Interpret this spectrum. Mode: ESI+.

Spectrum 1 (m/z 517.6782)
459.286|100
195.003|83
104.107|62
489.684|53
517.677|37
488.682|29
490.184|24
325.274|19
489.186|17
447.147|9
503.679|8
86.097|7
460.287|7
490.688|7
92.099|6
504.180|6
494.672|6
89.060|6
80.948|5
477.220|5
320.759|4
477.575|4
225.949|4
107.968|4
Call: By mass alone: 104.107 C5H14NO+, 89.060 C4H9O2+, 86.097 C5H12N+. tR 12.5 min.

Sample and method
Species: Theonella swinhoei
Acquired on: Q Exactive
Preparation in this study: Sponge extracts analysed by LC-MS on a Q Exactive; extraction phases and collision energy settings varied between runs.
Material: sponge tissue
Data set: Theonella swinhoei (white chemotype)
Repository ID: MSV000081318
